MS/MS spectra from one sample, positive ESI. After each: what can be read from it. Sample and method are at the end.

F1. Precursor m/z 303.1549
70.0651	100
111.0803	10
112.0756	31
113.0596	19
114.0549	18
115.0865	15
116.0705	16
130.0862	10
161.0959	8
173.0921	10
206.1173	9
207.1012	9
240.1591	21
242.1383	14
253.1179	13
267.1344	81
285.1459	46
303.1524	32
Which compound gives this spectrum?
Tentative composition C13H23N2O6+. Likely class: Carboxylic acids and derivatives. Confidence 0.89. It comes off at 141 s.
Peak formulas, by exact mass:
  70.0651 C4H8N+
  111.0803 C7H11O+
  112.0756 C6H10NO+
  113.0596 C6H9O2+
  114.0549 C5H8NO2+
  115.0865 C5H11N2O+
  116.0705 C5H10NO2+
  130.0862 C6H12NO2+
  161.0959 C11H13O+
  173.0921 C7H13N2O3+
  206.1173 C12H16NO2+
  207.1012 C12H15O3+
  242.1383 C12H20NO4+
  253.1179 C12H17N2O4+
  267.1344 C13H19N2O4+
  303.1524 C13H23N2O6+ precursor
Possible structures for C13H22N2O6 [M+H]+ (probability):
  Mycosporine glutaminol, COC1=C(NC(CO)CCC(N)=O)CC(O)(CO)CC1=O: 0.10
  Mycosporine-ornithine, COC1=C(NCCCC(N)C(=O)O)CC(O)(CO)CC1=O: 0.06
  CC1C(=O)OC(C)(C(=O)NC(CCCN)C(=O)O)C1(C)O (in silico): 0.04
  not listed: 0.80

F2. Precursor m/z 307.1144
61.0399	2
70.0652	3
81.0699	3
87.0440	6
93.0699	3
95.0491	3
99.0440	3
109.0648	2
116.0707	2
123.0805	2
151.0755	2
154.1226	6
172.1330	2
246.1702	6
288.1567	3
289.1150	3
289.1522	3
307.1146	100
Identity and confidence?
By mass alone: 151.0755 C9H11O2+, 123.0805 C8H11O+, 116.0707 C5H10NO2+, 109.0648 C7H9O+, 99.0440 C5H7O2+, 95.0491 C6H7O+, 93.0699 C7H9+, 87.0440 C4H7O2+, 81.0699 C6H9+, 70.0652 C4H8N+. Often a marker: 70.0652 (proline immonium); isomers are possible. It comes off at 141 s.

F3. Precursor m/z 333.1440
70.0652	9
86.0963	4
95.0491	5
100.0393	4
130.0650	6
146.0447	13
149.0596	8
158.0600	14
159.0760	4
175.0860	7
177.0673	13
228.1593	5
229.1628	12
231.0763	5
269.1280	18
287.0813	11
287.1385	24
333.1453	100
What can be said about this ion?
Ion C17H21N2O5+, likely [M+H]+ of C17H20N2O5; structure open. Confidence 0.80. It comes off at 141 s.
Peak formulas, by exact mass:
  70.0652 C4H8N+
  86.0963 C5H12N+
  95.0491 C6H7O+
  100.0393 C4H6NO2+
  130.0650 C9H8N+
  146.0447 C5H8NO4+
  149.0596 C9H9O2+
  158.0600 C10H8NO+
  159.0760 C6H11N2O3+
  175.0860 C10H11N2O+
  231.0763 C12H11N2O3+
  269.1280 C16H17N2O2+
  287.1385 C16H19N2O3+
  333.1453 C17H21N2O5+ precursor

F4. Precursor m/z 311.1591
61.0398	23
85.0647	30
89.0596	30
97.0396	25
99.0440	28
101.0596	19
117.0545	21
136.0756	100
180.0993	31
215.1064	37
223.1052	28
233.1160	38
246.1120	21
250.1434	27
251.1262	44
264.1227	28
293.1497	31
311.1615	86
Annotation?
Tentative composition C15H23N2O5+. Confidence 0.63. It comes off at 146 s.
Peak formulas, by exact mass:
  85.0647 C5H9O+
  89.0596 C4H9O2+
  97.0396 C4H5N2O+
  99.0440 C5H7O2+
  101.0596 C5H9O2+
  117.0545 C5H9O3+
  136.0756 C8H10NO+
  215.1064 C14H15O2+
  246.1120 C14H16NO3+
  250.1434 C14H20NO3+
  264.1227 C14H18NO4+
  293.1497 C15H21N2O4+
  311.1615 C15H23N2O5+ precursor

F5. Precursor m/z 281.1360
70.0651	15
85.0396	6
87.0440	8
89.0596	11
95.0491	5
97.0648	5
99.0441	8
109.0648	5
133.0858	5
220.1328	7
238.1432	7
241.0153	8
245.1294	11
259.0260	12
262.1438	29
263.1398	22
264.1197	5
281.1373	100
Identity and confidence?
By mass alone: 133.0858 C6H13O3+, 109.0648 C7H9O+, 99.0441 C5H7O2+, 97.0648 C6H9O+, 95.0491 C6H7O+, 89.0596 C4H9O2+, 87.0440 C4H7O2+, 85.0396 C3H5N2O+, 70.0651 C4H8N+. Often a marker: 133.0858 (polyethylene glycol unit), 89.0596 (polyethylene glycol unit), 70.0651 (proline immonium); isomers are possible. It comes off at 146 s.

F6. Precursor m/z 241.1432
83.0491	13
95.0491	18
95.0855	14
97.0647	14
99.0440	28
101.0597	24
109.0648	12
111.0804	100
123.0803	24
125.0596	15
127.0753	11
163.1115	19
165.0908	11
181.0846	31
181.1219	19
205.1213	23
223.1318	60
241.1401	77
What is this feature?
Mass differences fit H2O to 223.1318, 2 H2O to 205.1213, C2H4O2 to 181.1219, C6H10O4 to 95.0855. By mass alone: 163.1115 C11H15O+, 127.0753 C7H11O2+, 125.0596 C7H9O2+, 123.0803 C8H11O+, 111.0804 C7H11O+, 109.0648 C7H9O+, 101.0597 C5H9O2+, 99.0440 C5H7O2+, 97.0647 C6H9O+, 95.0855 C7H11+, 95.0491 C6H7O+, 83.0491 C5H7O+. It comes off at 148 s.

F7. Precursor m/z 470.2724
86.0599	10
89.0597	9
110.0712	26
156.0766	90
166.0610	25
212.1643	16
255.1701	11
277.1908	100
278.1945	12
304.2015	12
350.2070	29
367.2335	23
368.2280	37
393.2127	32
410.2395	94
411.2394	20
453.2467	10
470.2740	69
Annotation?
Mass differences fit NH3 to 453.2467. By mass alone: 156.0766 C6H10N3O2+, 110.0712 C5H8N3+, 89.0597 C4H9O2+, 86.0599 C4H8NO+. Often a marker: 110.0712 (histidine immonium); isomers are possible. It comes off at 149 s.

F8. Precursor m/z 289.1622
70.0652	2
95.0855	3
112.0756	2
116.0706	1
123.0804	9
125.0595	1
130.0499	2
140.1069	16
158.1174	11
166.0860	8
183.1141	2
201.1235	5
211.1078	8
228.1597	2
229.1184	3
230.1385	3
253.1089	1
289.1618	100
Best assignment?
Composition C12H26NaO6+; not identified further. Another ion of the same compound would help confirm this. It comes off at 149 s.

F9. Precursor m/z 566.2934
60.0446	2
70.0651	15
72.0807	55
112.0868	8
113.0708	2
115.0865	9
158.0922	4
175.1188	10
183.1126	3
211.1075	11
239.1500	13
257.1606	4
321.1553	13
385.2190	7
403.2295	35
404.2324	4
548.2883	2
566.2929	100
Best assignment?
By mass alone: 158.0922 C6H12N3O2+, 115.0865 C5H11N2O+, 112.0868 C5H10N3+, 72.0807 C4H10N+, 70.0651 C4H8N+. Often a marker: 70.0651 (proline immonium); isomers are possible. It comes off at 149 s.

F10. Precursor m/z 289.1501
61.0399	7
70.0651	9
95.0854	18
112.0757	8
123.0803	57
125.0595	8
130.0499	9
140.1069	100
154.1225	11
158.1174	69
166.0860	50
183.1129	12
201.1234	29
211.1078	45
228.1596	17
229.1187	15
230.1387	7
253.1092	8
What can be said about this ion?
Tentative composition C11H21N4O5+. This spectrum alone may not be enough to confirm it. Confidence 0.57. It comes off at 151 s.
Peak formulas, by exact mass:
  70.0651 C4H8N+
  95.0854 C7H11+
  112.0757 C6H10NO+
  123.0803 C8H11O+
  125.0595 C7H9O2+
  130.0499 C5H8NO3+
  140.1069 C8H14NO+
  154.1225 C9H16NO+
  158.1174 C8H16NO2+
  166.0860 C9H12NO2+
  183.1129 C9H15N2O2+
  201.1234 C9H17N2O3+
  211.1078 C10H15N2O3+
  229.1187 C10H17N2O4+

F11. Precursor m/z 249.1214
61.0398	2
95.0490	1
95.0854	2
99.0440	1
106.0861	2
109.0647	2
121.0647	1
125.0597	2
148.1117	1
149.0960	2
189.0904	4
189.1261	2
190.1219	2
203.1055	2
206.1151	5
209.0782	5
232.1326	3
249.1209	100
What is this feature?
Mass differences fit HNCO to 206.1151. By mass alone: 149.0960 C10H13O+, 148.1117 C10H14N+, 125.0597 C7H9O2+, 121.0647 C8H9O+, 109.0647 C7H9O+, 106.0861 C4H12NO2+, 99.0440 C5H7O2+, 95.0854 C7H11+, 95.0490 C6H7O+. It comes off at 151 s.

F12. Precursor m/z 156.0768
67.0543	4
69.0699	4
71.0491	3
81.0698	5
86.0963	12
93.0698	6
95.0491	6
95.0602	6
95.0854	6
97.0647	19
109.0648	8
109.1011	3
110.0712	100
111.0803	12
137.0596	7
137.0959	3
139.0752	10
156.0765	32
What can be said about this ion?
[M+H]+ of C6H9N3O2, probably histidine, NC(Cc1c[nH]cn1)C(=O)O. Likely class: Carboxylic acids and derivatives. Confidence 0.76. It comes off at 151 s.
Peak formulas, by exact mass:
  95.0602 C5H7N2+
  110.0712 C5H8N3+ histidine immonium
  156.0765 C6H10N3O2+ precursor
Possible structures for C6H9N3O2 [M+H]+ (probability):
  histidine, NC(Cc1c[nH]cn1)C(=O)O: 0.76
  2-(2-amino-1H-imidazol-5-yl)propanoic acid, CC(C(=O)O)c1cnc(N)[nH]1: 0.04
  not listed: 0.20

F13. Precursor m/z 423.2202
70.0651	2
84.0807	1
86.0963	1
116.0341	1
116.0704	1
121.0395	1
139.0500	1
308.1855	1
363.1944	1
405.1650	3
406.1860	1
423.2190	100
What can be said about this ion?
By mass alone: 139.0500 C6H7N2O2+, 116.0704 C5H10NO2+, 116.0341 C4H6NO3+, 86.0963 C5H12N+, 84.0807 C5H10N+, 70.0651 C4H8N+. Often a marker: 86.0963 (leucine or isoleucine immonium), 84.0807 (lysine or pipecolate immonium), 70.0651 (proline immonium); isomers are possible. It comes off at 152 s.

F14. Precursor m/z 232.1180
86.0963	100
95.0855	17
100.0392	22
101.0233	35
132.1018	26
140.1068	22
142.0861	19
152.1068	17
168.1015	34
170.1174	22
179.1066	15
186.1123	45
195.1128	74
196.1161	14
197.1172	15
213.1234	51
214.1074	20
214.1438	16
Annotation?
[M+H]+ of C10H17NO5; a weak lead is 2-(3-carboxypropanoylamino)-3-methylpentanoic acid, CCC(C)C(NC(=O)CCC(=O)O)C(=O)O or something close to it. Likely class: Carboxylic acids and derivatives. Confidence 0.65. It comes off at 152 s.
Peak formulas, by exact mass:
  86.0963 C5H12N+
  95.0855 C7H11+
  100.0392 C4H6NO2+
  101.0233 C4H5O3+
  132.1018 C6H14NO2+
  140.1068 C8H14NO+
  142.0861 C7H12NO2+
  152.1068 C9H14NO+
  168.1015 C9H14NO2+
  170.1174 C9H16NO2+
  186.1123 C9H16NO3+
  214.1074 C10H16NO4+
Possible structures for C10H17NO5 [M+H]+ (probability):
  2-(3-carboxypropanoylamino)-3-methylpentanoic acid, CCC(C)C(NC(=O)CCC(=O)O)C(=O)O: 0.43
  N-succinyl-leucine, CC(C)CC(NC(=O)CCC(=O)O)C(=O)O: 0.16
  not listed: 0.41

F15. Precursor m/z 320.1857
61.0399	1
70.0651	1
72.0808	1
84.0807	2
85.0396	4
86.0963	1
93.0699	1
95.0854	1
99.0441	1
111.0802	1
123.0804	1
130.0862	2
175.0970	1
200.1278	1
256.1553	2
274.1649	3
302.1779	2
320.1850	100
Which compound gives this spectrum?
By mass alone: 130.0862 C6H12NO2+, 123.0804 C8H11O+, 111.0802 C7H11O+, 99.0441 C5H7O2+, 95.0854 C7H11+, 93.0699 C7H9+, 86.0963 C5H12N+, 85.0396 C3H5N2O+, 84.0807 C5H10N+, 72.0808 C4H10N+, 70.0651 C4H8N+. Often a marker: 86.0963 (leucine or isoleucine immonium), 84.0807 (lysine or pipecolate immonium), 70.0651 (proline immonium); isomers are possible. It comes off at 153 s.

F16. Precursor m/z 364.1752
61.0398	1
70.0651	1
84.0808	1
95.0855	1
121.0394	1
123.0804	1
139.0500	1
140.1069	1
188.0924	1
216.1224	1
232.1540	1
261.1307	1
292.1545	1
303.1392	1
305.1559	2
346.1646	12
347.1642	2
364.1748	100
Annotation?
Tentative composition C19H26NO6+. Confidence 0.77. It comes off at 154 s.
Peak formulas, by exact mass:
  70.0651 C4H8N+
  84.0808 C5H10N+
  95.0855 C7H11+
  123.0804 C8H11O+
  140.1069 C8H14NO+
  188.0924 C8H14NO4+
  216.1224 C10H18NO4+
  232.1540 C11H22NO4+
  292.1545 C16H22NO4+
  346.1646 C19H24NO5+
  364.1748 C19H26NO6+ precursor
Possible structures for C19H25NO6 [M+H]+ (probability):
  longanine, COc1ccc2c(c1O)C13CCN(C)C14CC2OC4(O)C(OC)C(O)C3: 0.17
  not listed: 0.83

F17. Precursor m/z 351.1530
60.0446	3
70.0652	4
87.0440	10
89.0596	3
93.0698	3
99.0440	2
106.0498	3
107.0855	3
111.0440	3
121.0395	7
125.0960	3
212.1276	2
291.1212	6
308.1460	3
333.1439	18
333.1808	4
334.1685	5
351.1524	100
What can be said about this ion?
Tentative composition C15H24N2NaO6+. Another ion of the same compound would help confirm this. Confidence 0.70. It comes off at 154 s.
Peak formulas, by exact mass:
  60.0446 C2H6NO+
  70.0652 C4H8N+
  87.0440 C4H7O2+
  89.0596 C4H9O2+
  93.0698 C7H9+
  99.0440 C5H7O2+
  106.0498 C3H8NO3+
  107.0855 C8H11+
  111.0440 C6H7O2+
  121.0395 C6H5N2O+
  125.0960 C8H13O+
  212.1276 C11H18NO3+
  308.1460 C14H23NNaO5+
  351.1524 C15H24N2NaO6+ precursor

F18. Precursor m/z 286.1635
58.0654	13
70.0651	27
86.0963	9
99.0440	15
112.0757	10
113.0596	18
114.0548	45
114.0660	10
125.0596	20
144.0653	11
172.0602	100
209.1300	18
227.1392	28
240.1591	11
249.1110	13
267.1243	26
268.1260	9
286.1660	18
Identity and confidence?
Ion C14H24NO5+, likely [M+H]+ of C14H23NO5; structure open. Likely class: Carboxylic acids and derivatives. A better scan would help confirm this. Confidence 0.81. It comes off at 154 s.
Peak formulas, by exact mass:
  58.0654 C3H8N+
  70.0651 C4H8N+
  86.0963 C5H12N+
  99.0440 C5H7O2+
  112.0757 C6H10NO+
  113.0596 C6H9O2+
  114.0548 C5H8NO2+
  125.0596 C7H9O2+
  144.0653 C6H10NO3+
  172.0602 C7H10NO4+
  240.1591 C13H22NO3+
  286.1660 C14H24NO5+ precursor

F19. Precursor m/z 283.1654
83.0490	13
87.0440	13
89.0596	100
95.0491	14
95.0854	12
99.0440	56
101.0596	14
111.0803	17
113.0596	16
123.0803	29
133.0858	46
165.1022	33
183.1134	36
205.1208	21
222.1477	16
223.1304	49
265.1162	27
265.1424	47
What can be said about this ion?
Tentative composition C14H23N2O4+. This spectrum alone may not be enough to confirm it. Confidence 0.64. It comes off at 157 s.
Peak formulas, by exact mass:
  83.0490 C5H7O+
  87.0440 C4H7O2+
  95.0491 C6H7O+
  95.0854 C7H11+
  99.0440 C5H7O2+
  101.0596 C5H9O2+
  111.0803 C7H11O+
  113.0596 C6H9O2+
  123.0803 C8H11O+
  165.1022 C9H13N2O+
  183.1134 C9H15N2O2+
  222.1477 C13H20NO2+

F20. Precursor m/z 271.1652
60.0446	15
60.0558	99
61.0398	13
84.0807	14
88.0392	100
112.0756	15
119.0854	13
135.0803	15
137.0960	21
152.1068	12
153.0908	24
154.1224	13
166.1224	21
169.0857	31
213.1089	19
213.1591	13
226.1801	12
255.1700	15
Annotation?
By mass alone: 166.1224 C10H16NO+, 154.1224 C9H16NO+, 152.1068 C9H14NO+, 137.0960 C9H13O+, 135.0803 C9H11O+, 119.0854 C9H11+, 112.0756 C6H10NO+, 88.0392 C3H6NO2+, 84.0807 C5H10N+, 60.0446 C2H6NO+. It comes off at 158 s.

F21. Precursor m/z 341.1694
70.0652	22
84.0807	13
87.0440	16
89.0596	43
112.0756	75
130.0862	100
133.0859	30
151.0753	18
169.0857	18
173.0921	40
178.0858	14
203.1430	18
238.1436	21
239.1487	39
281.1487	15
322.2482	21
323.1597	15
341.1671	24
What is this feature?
Tentative composition C16H25N2O6+. Another ion of the same compound would help confirm this. Confidence 0.51. It comes off at 160 s.
Peak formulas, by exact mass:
  70.0652 C4H8N+
  84.0807 C5H10N+
  87.0440 C4H7O2+
  89.0596 C4H9O2+
  112.0756 C6H10NO+
  130.0862 C6H12NO2+
  133.0859 C6H13O3+
  151.0753 C9H11O2+
  169.0857 C9H13O3+
  173.0921 C7H13N2O3+
  178.0858 C10H12NO2+
  203.1430 C14H19O+
  238.1436 C13H20NO3+
  281.1487 C14H21N2O4+
  323.1597 C16H23N2O5+
  341.1671 C16H25N2O6+ precursor

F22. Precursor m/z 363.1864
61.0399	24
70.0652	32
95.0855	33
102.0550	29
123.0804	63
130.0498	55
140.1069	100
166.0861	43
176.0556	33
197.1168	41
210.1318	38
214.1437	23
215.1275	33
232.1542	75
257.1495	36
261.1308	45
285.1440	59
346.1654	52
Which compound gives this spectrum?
By mass alone: 140.1069 C8H14NO+, 130.0498 C5H8NO3+, 123.0804 C8H11O+, 102.0550 C4H8NO2+, 95.0855 C7H11+, 70.0652 C4H8N+. Often a marker: 70.0652 (proline immonium); isomers are possible. Tentative formulas, best first: C14H27N4O7+ (94% of fragment height). It comes off at 160 s.

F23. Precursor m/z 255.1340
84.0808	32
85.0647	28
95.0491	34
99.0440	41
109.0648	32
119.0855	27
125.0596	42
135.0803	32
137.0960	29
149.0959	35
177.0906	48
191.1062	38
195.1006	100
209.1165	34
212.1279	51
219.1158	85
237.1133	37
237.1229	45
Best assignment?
Mass differences fit H2O to 237.1229, HNCO to 212.1279. By mass alone: 149.0959 C10H13O+, 137.0960 C9H13O+, 135.0803 C9H11O+, 125.0596 C7H9O2+, 119.0855 C9H11+, 109.0648 C7H9O+, 99.0440 C5H7O2+, 95.0491 C6H7O+, 85.0647 C5H9O+, 84.0808 C5H10N+. Often a marker: 84.0808 (lysine or pipecolate immonium); isomers are possible. It comes off at 161 s.

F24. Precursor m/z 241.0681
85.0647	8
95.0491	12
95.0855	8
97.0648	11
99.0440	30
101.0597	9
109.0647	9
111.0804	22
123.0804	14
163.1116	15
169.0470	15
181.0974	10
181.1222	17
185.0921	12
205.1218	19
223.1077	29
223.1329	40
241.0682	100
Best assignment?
By mass alone: 111.0804 C7H11O+, 109.0647 C7H9O+, 101.0597 C5H9O2+, 99.0440 C5H7O2+, 97.0648 C6H9O+, 95.0491 C6H7O+, 85.0647 C5H9O+. It comes off at 161 s.

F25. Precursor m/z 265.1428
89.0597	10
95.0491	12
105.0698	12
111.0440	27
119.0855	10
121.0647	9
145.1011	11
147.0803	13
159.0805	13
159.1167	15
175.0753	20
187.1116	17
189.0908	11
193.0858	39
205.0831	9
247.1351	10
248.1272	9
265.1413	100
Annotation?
Mass differences fit C6H10O4 to 119.0855. Tentative formulas, best first: C15H21O4+ (87% of fragment height). Assuming C15H21O4+: assigned ions: 193.0858 C11H13O3+, 189.0908 C12H13O2+, 187.1116 C13H15O+, 175.0753 C11H11O2+, 159.1167 C12H15+, 159.0805 C11H11O+, 147.0803 C10H11O+, 145.1011 C11H13+, 121.0647 C8H9O+, 119.0855 C9H11+, 111.0440 C6H7O2+, 105.0698 C8H9+, 95.0491 C6H7O+. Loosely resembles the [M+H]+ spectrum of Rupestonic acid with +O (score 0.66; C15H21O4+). It comes off at 162 s.

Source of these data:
Source given for the study: built environment
Acquired on: Q Exactive
Material: metal surface swab
Method: C18 positive ESI Q Exactive Plus
Surface location: door_handle_lab
Setting: research building
Extract: 50% ethanol
Data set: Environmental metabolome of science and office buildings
